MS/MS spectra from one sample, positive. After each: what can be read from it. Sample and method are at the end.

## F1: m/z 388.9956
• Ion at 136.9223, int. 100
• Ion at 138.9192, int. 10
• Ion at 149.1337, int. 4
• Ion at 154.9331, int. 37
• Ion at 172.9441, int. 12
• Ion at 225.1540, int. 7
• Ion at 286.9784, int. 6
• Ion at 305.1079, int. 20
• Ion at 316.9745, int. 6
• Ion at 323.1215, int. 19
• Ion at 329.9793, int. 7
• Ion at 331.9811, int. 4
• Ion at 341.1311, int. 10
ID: Reads as inorganic or metal-containing ion. Confidence 0.65. Retention 5.8 min.

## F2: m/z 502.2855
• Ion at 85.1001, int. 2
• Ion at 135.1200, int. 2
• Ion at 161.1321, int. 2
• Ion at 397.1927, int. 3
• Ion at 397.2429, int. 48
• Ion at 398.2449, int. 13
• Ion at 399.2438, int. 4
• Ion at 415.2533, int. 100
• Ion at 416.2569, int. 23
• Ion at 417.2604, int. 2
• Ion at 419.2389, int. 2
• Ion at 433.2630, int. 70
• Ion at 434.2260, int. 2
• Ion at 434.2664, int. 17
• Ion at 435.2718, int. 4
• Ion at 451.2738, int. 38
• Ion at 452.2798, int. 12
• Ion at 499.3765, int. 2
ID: Candidate ion formulas, none certain: C25H44NO7S+ 0.08. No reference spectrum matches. Retention 6.9 min.

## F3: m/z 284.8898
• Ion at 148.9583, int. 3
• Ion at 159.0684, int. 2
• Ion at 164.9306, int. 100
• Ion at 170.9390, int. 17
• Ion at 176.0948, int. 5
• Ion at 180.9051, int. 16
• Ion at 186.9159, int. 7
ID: Reads as inorganic or metal-containing ion. Confidence 0.65. Retention 0.2 min.

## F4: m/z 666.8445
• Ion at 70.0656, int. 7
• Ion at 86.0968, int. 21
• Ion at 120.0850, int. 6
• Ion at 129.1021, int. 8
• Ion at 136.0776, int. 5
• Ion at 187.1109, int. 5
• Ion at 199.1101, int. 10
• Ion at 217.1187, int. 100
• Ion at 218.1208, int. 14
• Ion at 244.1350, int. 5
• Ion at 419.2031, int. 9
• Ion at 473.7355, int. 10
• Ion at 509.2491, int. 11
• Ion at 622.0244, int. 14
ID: Low-mass fragments fit 86.0968 C5H12N+, 70.0656 C4H8N+. Possible markers: 86.0968 (leucine or isoleucine immonium). No formula scored well. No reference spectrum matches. Retention 3.6 min.

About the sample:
Organism or sample type: Homo sapiens
Instrument: maXis
Preparation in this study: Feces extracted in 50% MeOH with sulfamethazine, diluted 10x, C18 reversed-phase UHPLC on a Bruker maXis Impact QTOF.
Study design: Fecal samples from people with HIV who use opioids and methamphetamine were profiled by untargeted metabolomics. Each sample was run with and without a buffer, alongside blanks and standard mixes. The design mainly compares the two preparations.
Run details: method: C18 RP-UHPLC, Bruker maXis Impact; material: feces; treatment: with buffer; extract: 50% methanol; clinical group: HIV infection with opioid and methamphetamine addiction
Data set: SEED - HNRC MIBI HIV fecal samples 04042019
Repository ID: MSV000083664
